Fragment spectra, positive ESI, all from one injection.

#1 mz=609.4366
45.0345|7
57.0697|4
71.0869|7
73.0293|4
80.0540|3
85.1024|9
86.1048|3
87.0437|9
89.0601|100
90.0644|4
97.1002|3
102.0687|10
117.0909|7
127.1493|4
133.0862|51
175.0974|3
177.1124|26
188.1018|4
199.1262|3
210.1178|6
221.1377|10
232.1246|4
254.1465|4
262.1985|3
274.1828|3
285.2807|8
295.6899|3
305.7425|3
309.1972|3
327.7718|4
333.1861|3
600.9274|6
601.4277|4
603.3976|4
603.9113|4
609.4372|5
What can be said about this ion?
Low-mass fragments fit 133.0862 C6H13O3+, 89.0601 C4H9O2+, 87.0437 C4H7O2+. Observed at 10.9 min.

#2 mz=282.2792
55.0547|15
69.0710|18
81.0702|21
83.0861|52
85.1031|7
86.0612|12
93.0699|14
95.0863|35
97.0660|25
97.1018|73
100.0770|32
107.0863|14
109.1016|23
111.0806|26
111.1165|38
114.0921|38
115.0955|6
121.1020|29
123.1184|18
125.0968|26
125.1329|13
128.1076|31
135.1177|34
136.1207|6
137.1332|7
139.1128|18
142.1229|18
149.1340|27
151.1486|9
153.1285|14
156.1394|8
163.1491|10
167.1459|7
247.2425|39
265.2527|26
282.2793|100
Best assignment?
Tentatively the lipid FA 18:1 amide (C18H35NO, [M+H]+). Estimated probability 0.52. Observed at 10.9 min.
Peak assignments: 282.2793 C18H36NO+ (precursor) | 265.2527 C18H33O+ (NH3 lost) | 247.2425 C18H31+ (H2O + NH3 lost) | 156.1394 C9H18NO+ | 153.1285 C10H17O+ | 151.1486 C11H19+ | 149.1340 C11H17+ | 142.1229 C8H16NO+ | 139.1128 C9H15O+ | 137.1332 C10H17+ | 135.1177 C10H15+ | 128.1076 C7H14NO+ | 125.1329 C9H17+ | 125.0968 C8H13O+ | 121.1020 C9H13+ | 114.0921 C6H12NO+ | 111.1165 C8H15+ | 111.0806 C7H11O+ | 109.1016 C8H13+ | 107.0863 C8H11+ | 100.0770 C5H10NO+ | 97.1018 C7H13+ | 97.0660 C6H9O+ | 95.0863 C7H11+ | 93.0699 C7H9+ | 86.0612 C4H8NO+ | 83.0861 C6H11+ | 81.0702 C6H9+ | 69.0710 C5H9+ | 55.0547 C4H7+

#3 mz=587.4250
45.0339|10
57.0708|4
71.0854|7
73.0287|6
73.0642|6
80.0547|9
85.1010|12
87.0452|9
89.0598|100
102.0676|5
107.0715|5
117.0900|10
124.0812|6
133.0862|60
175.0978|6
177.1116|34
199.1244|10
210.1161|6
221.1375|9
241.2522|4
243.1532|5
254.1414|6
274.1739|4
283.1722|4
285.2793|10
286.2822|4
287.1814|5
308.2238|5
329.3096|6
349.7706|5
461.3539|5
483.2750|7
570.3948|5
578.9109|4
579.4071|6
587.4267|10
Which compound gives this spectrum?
Low-mass fragments fit 133.0862 C6H13O3+, 89.0598 C4H9O2+, 85.1010 C6H13+, 73.0287 C3H5O2+, 71.0854 C5H11+, 45.0339 C2H5O+. Observed at 10.9 min.

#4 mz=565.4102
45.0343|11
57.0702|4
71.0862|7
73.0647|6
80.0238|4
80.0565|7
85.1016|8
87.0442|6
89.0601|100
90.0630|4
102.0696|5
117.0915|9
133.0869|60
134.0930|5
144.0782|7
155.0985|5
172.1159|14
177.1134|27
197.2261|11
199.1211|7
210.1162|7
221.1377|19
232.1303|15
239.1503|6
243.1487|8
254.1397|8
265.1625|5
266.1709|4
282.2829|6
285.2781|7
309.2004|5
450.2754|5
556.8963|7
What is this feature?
Best ion formula, uncertain: C33H57O7+. Estimated probability 0.80. Observed at 11.0 min.
Peak assignments: 239.1503 C10H23O6+ | 117.0915 C6H13O2+ | 87.0442 C4H7O2+ | 85.1016 C6H13+ | 73.0647 C4H9O+ | 71.0862 C5H11+ | 45.0343 C2H5O+

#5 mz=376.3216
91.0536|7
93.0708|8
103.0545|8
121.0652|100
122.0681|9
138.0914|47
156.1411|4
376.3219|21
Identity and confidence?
[M+H]+ of C24H41NO2; probably N-[2-(4-hydroxyphenyl)ethyl]hexadecanamide, CCCCCCCCCCCCCCCC(=O)NCCc1ccc(O)cc1 or a near isomer. Class: Phenols. Estimated probability 0.84. Observed at 11.0 min.
Peak assignments: 376.3219 C24H42NO2+ (precursor) | 138.0914 C8H12NO+ | 121.0652 C8H9O+ | 103.0545 C8H7+ | 93.0708 C7H9+
Ranked candidates for C24H41NO2 [M+H]+: N-[2-(4-hydroxyphenyl)ethyl]hexadecanamide, CCCCCCCCCCCCCCCC(=O)NCCc1ccc(O)cc1, p=48% | something else, p=52%

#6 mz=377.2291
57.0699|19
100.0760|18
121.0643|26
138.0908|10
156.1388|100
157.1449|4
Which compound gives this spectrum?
Low-mass fragments fit 156.1388 C9H18NO+, 100.0760 C5H10NO+, 57.0699 C4H9+. Observed at 11.0 min.

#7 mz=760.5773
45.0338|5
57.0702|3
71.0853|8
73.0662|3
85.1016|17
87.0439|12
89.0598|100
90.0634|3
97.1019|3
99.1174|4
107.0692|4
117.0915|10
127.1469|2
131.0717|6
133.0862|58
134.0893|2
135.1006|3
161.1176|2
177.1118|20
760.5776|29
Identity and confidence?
Tentatively CCCCCCCCCCCCCCOCCOCCOCCOCCOCCOCCOCCOCCOCCOCCOCCOCCO or a related isomer (C38H78O13, [M+NH4]+). Class: Organooxygen compounds. Estimated probability 0.52. Observed at 11.1 min.
Peak assignments: 760.5776 C38H82NO13+ (precursor) | 133.0862 C6H13O3+ | 131.0717 C6H11O3+ | 117.0915 C6H13O2+ | 89.0598 C4H9O2+ | 87.0439 C4H7O2+ | 85.1016 C6H13+ | 71.0853 C5H11+ | 45.0338 C2H5O+
Ranked candidates for C38H78O13 [M+NH4]+: CCCCCCCCCCCCCCOCCOCCOCCOCCOCCOCCOCCOCCOCCOCCOCCOCCO, p=52% | something else, p=48%

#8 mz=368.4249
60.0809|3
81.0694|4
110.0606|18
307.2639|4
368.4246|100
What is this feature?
Best ion formula, uncertain: C25H54N+. A better scan would help confirm this. Observed at 11.2 min.

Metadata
MS platform: ESI-qQTOF Impact II
Preparation in this study: Ethyl acetate extraction of 100 ml cultures, resuspended in DMSO; UPLC BEH C18 with water/acetonitrile gradient, Bruker Impact II qTOF, positive mode, data-dependent MS/MS.
Extract: ethyl acetate crude extract
Run type: medium control
Medium: A1 medium
Method: positive mode LC-MS/MS
Dataset: Streptomyces sp. BRA-346 HeterologousExpression
Accession: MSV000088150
